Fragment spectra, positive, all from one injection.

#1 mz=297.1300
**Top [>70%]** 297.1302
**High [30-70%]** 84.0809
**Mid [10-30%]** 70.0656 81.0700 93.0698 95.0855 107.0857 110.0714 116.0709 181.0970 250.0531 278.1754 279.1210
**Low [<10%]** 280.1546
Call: Tentative formulas, best first: C10H21N2O8+ (72% of fragment height). Mass differences fit H2O to 279.1210. Small ions: 116.0709 C5H10NO2+, 107.0857 C8H11+, 95.0855 C7H11+, 93.0698 C7H9+, 84.0809 C5H10N+, 81.0700 C6H9+, 70.0656 C4H8N+. RT 167 s.

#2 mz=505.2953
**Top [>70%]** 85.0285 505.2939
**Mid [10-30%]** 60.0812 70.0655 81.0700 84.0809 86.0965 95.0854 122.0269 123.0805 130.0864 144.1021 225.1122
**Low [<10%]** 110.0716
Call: Small ions: 95.0854 C7H11+, 86.0965 C5H12N+, 85.0285 C4H5O2+, 84.0809 C5H10N+, 81.0700 C6H9+, 70.0655 C4H8N+, 60.0812 C3H10N+. RT 175 s.

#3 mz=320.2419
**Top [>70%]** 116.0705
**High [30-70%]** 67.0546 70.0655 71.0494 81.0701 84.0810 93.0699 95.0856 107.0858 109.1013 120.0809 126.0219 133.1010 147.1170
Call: Ion formula probably C16H34NO5+. This spectrum alone may not be enough to confirm it. Estimated probability 0.63. RT 175 s.
Peak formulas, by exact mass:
67.0546: C5H7+
71.0494: C4H7O+
81.0701: C6H9+
93.0699: C7H9+
95.0856: C7H11+
107.0858: C8H11+
109.1013: C8H13+
147.1170: C11H15+ (loss of C5H19NO5)

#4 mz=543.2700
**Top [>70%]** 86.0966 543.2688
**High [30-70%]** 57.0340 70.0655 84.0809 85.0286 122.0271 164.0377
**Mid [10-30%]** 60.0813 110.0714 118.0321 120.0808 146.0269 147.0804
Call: Small ions: 120.0808 C8H10N+, 86.0966 C5H12N+, 85.0286 C4H5O2+, 84.0809 C5H10N+, 70.0655 C4H8N+, 60.0813 C3H10N+, 57.0340 C3H5O+. RT 176 s.

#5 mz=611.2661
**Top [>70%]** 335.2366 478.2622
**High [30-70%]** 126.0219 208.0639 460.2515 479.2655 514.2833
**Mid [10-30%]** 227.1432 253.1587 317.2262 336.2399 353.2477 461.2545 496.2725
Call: Ion C26H47N2O10S2+, likely [M+NH4]+ of C26H43NO10S2; structure open. Estimated probability 0.84. RT 179 s.
Peak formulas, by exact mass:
126.0219: C2H8NO3S+
208.0639: C7H14NO4S+
227.1432: C16H19O+
460.2515: C22H38NO9+ (loss of C4H9NOS2)
496.2725: C23H46NO6S2+ (loss of C3HNO4)
514.2833: C26H44NO7S+ (loss of H3NO3S)

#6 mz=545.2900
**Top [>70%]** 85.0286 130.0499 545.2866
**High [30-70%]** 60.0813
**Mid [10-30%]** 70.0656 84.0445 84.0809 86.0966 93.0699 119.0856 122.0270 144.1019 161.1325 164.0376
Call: Small ions: 161.1325 C12H17+, 130.0499 C5H8NO3+, 119.0856 C9H11+, 93.0699 C7H9+, 86.0966 C5H12N+, 85.0286 C4H5O2+, 84.0809 C5H10N+, 84.0445 C4H6NO+, 70.0656 C4H8N+, 60.0813 C3H10N+. RT 179 s.

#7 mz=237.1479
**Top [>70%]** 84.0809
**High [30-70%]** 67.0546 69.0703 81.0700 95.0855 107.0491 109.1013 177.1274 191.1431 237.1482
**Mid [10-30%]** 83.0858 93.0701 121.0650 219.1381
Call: Mass differences fit H2O to 219.1381, CH2O2 to 191.1431, C2H4O2 to 177.1274. Small ions: 109.1013 C8H13+, 95.0855 C7H11+, 93.0701 C7H9+, 84.0809 C5H10N+, 83.0858 C6H11+, 81.0700 C6H9+, 69.0703 C5H9+, 67.0546 C5H7+. RT 183 s.

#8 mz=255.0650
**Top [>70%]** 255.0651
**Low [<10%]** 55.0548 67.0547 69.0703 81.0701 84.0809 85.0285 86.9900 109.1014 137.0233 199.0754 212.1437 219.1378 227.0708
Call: Mass differences fit CO to 227.0708. Small ions: 85.0285 C4H5O2+, 84.0809 C5H10N+, 81.0701 C6H9+, 69.0703 C5H9+, 67.0547 C5H7+, 55.0548 C4H7+. RT 187 s.

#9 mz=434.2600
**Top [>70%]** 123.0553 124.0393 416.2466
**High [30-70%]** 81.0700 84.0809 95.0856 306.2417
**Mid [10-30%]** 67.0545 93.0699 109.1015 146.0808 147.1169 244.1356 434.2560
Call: Small ions: 147.1169 C11H15+, 146.0808 C6H12NO3+, 109.1015 C8H13+, 95.0856 C7H11+, 93.0699 C7H9+, 84.0809 C5H10N+, 81.0700 C6H9+, 67.0545 C5H7+. RT 193 s.

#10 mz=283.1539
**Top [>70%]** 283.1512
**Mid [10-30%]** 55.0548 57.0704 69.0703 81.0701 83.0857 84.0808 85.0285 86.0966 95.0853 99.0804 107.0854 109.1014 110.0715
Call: Small ions: 109.1014 C8H13+, 107.0854 C8H11+, 95.0853 C7H11+, 86.0966 C5H12N+, 85.0285 C4H5O2+, 84.0808 C5H10N+, 83.0857 C6H11+, 81.0701 C6H9+, 69.0703 C5H9+, 57.0704 C4H9+, 55.0548 C4H7+. RT 205 s.

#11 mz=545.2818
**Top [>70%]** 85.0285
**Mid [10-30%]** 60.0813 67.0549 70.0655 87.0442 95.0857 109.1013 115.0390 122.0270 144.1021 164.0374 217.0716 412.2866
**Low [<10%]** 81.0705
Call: Small ions: 115.0390 C5H7O3+, 109.1013 C8H13+, 95.0857 C7H11+, 87.0442 C4H7O2+, 85.0285 C4H5O2+, 81.0705 C6H9+, 70.0655 C4H8N+, 67.0549 C5H7+, 60.0813 C3H10N+. RT 207 s.

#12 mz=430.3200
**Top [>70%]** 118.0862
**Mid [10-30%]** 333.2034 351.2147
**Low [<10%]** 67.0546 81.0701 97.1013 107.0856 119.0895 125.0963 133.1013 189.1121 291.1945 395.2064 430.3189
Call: Small ions: 118.0862 C5H12NO2+, 97.1013 C7H13+, 67.0546 C5H7+. RT 209 s.

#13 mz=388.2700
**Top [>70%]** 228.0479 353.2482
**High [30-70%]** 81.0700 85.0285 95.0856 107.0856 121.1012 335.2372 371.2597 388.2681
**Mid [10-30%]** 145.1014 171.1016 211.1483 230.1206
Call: Ion C20H38NO6+, likely [M+NH4]+ of C20H34O6; structure open. A better scan would help confirm this. Estimated probability 0.84. RT 211 s.
Peak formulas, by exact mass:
81.0700: C6H9+
85.0285: C4H5O2+
95.0856: C7H11+
107.0856: C8H11+
145.1014: C11H13+
171.1016: C9H15O3+
211.1483: C16H19+ (loss of C4H19NO6)
388.2681: precursor

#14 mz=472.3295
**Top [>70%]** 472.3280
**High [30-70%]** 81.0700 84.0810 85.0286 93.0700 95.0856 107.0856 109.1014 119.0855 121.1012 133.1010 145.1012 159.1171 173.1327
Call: Ion C25H46NO7+, likely [M+H]+ of C25H45NO7; structure open. Likely class: Fatty Acyls. Estimated probability 0.93. RT 213 s.
Peak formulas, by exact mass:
81.0700: C6H9+
84.0810: C5H10N+
85.0286: C4H5O2+
93.0700: C7H9+
95.0856: C7H11+
107.0856: C8H11+
109.1014: C8H13+
119.0855: C9H11+
145.1012: C11H13+
159.1171: C12H15+
173.1327: C13H17+
472.3280: precursor

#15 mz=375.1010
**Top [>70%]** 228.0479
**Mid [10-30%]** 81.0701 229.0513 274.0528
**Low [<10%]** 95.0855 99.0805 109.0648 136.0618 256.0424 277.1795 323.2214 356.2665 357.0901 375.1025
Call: Ion C18H19N2O5S+, likely [M+H]+ of C18H18N2O5S; structure open. Likely class: Carboxylic acids and derivatives. Estimated probability 0.86. RT 221 s.
Peak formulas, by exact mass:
81.0701: C6H9+
95.0855: C7H11+
99.0805: C6H11O+
109.0648: C7H9O+
228.0479: C13H10NOS+ (loss of C5H9NO4)
256.0424: C14H10NO2S+ (loss of C4H9NO3)
274.0528: C14H12NO3S+ (loss of C4H7NO2)
357.0901: C18H17N2O4S+ (loss of H2O)
375.1025: precursor

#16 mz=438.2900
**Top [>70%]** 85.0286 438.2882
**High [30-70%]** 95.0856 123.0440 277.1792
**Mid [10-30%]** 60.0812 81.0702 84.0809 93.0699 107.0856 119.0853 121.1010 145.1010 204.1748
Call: Small ions: 145.1010 C11H13+, 119.0853 C9H11+, 107.0856 C8H11+, 95.0856 C7H11+, 93.0699 C7H9+, 85.0286 C4H5O2+, 84.0809 C5H10N+, 81.0702 C6H9+, 60.0812 C3H10N+. RT 223 s.

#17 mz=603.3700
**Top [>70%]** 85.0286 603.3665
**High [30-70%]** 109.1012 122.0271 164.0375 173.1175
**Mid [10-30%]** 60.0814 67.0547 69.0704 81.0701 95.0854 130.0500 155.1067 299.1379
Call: Small ions: 130.0500 C5H8NO3+, 109.1012 C8H13+, 95.0854 C7H11+, 85.0286 C4H5O2+, 81.0701 C6H9+, 69.0704 C5H9+, 67.0547 C5H7+, 60.0814 C3H10N+. RT 236 s.

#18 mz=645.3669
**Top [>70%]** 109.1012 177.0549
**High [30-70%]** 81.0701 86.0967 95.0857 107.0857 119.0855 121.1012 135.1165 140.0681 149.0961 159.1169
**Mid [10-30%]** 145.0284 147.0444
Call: Small ions: 159.1169 C12H15+, 135.1165 C10H15+, 119.0855 C9H11+, 109.1012 C8H13+, 107.0857 C8H11+, 95.0857 C7H11+, 86.0967 C5H12N+, 81.0701 C6H9+. RT 236 s.

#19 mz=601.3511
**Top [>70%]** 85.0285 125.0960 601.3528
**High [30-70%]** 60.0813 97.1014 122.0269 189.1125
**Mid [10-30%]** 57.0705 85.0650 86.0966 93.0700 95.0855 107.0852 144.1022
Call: Small ions: 107.0852 C8H11+, 97.1014 C7H13+, 95.0855 C7H11+, 93.0700 C7H9+, 86.0966 C5H12N+, 85.0285 C4H5O2+, 60.0813 C3H10N+, 57.0705 C4H9+. RT 239 s.

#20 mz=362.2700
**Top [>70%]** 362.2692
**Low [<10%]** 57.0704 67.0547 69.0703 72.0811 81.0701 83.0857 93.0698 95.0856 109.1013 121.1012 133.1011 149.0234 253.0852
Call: Ion formula probably C22H36NO3+. Estimated probability 0.85. RT 239 s.
Peak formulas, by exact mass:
57.0704: C4H9+
67.0547: C5H7+
69.0703: C5H9+
72.0811: C4H10N+
81.0701: C6H9+
83.0857: C6H11+
93.0698: C7H9+
95.0856: C7H11+
109.1013: C8H13+
149.0234: C8H5O3+
362.2692: precursor

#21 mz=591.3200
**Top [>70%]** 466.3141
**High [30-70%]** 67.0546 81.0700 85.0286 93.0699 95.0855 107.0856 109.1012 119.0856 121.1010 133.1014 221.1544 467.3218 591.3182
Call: Small ions: 119.0856 C9H11+, 109.1012 C8H13+, 107.0856 C8H11+, 95.0855 C7H11+, 93.0699 C7H9+, 85.0286 C4H5O2+, 81.0700 C6H9+, 67.0546 C5H7+. RT 246 s.

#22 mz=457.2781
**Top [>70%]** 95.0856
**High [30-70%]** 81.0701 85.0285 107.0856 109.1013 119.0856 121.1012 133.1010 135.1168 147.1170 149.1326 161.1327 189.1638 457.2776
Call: Tentative formulas, best first: C24H41O8+ (100% of fragment height). Small ions: 161.1327 C12H17+, 149.1326 C11H17+, 147.1170 C11H15+, 135.1168 C10H15+, 119.0856 C9H11+, 109.1013 C8H13+, 107.0856 C8H11+, 95.0856 C7H11+, 85.0285 C4H5O2+, 81.0701 C6H9+. RT 247 s.

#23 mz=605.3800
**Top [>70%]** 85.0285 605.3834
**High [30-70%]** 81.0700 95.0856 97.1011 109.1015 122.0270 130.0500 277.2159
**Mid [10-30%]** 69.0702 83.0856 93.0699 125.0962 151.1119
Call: Tentative formulas, best first: C33H53N2O8+ (94% of fragment height). Small ions: 130.0500 C5H8NO3+, 109.1015 C8H13+, 97.1011 C7H13+, 95.0856 C7H11+, 93.0699 C7H9+, 85.0285 C4H5O2+, 83.0856 C6H11+, 81.0700 C6H9+, 69.0702 C5H9+. RT 258 s.

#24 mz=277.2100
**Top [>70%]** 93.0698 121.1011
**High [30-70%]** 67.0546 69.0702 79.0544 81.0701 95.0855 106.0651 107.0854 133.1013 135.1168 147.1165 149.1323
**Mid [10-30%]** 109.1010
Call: Tentative formulas, best first: C13H29N2O4+ (100% of fragment height). Small ions: 69.0702 C5H9+, 67.0546 C5H7+. RT 260 s.

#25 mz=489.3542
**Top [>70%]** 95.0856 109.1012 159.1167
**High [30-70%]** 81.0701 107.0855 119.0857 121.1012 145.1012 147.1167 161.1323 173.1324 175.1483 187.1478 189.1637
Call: Ion formula probably C30H49O5+. Estimated probability 0.58. RT 269 s.
Peak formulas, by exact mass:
81.0701: C6H9+
95.0856: C7H11+
107.0855: C8H11+
109.1012: C8H13+
119.0857: C9H11+
145.1012: C11H13+
147.1167: C11H15+
159.1167: C12H15+
161.1323: C12H17+
173.1324: C13H17+
175.1483: C13H19+
187.1478: C14H19+
189.1637: C14H21+

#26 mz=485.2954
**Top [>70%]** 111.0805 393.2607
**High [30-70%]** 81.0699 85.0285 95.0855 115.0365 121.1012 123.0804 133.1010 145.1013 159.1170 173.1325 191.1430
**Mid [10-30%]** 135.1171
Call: Small ions: 173.1325 C13H17+, 159.1170 C12H15+, 145.1013 C11H13+, 135.1171 C10H15+, 95.0855 C7H11+, 85.0285 C4H5O2+, 81.0699 C6H9+. RT 275 s.

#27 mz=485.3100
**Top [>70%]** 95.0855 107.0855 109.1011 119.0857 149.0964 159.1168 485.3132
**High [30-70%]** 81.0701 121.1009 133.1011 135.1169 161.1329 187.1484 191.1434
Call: Ion formula probably C26H45O8+. This spectrum alone may not be enough to confirm it. Estimated probability 0.58. RT 277 s.
Peak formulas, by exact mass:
81.0701: C6H9+
95.0855: C7H11+
107.0855: C8H11+
109.1011: C8H13+
119.0857: C9H11+
135.1169: C10H15+
149.0964: C10H13O+
159.1168: C12H15+
161.1329: C12H17+
187.1484: C14H19+
191.1434: C13H19O+
485.3132: precursor

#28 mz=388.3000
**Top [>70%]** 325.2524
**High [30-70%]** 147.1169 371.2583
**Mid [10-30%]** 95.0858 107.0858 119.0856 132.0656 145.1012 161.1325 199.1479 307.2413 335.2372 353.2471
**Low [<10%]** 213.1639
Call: Small ions: 161.1325 C12H17+, 147.1169 C11H15+, 145.1012 C11H13+, 132.0656 C5H10NO3+, 119.0856 C9H11+, 107.0858 C8H11+, 95.0858 C7H11+. RT 287 s.

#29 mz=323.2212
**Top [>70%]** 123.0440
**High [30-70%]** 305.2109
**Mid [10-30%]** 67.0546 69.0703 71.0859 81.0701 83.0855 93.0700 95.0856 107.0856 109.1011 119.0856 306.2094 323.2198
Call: Ion C19H31O4+, likely [M+H]+ of C19H30O4; structure open. Estimated probability 0.75. RT 296 s.
Peak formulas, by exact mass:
67.0546: C5H7+
69.0703: C5H9+
71.0859: C5H11+
81.0701: C6H9+
83.0855: C6H11+
93.0700: C7H9+
95.0856: C7H11+
107.0856: C8H11+
109.1011: C8H13+
119.0856: C9H11+
123.0440: C7H7O2+
305.2109: C19H29O3+ (loss of H2O)
323.2198: precursor

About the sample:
Organism or sample type: Mus musculus
MS platform: Q Exactive
Preparation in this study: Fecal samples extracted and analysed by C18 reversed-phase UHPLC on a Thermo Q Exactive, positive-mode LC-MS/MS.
Treatment: control (no sleep disruption)
Time: before sleep disruption
Latitude and longitude as deposited: 42.06 N, 87.67 W
Method: C18 RP UHPLC, Q Exactive, positive mode
Medium: regular chow diet
Strain: C57BL/6N
Material: feces
Data set: ONR MouseStudy
Accession: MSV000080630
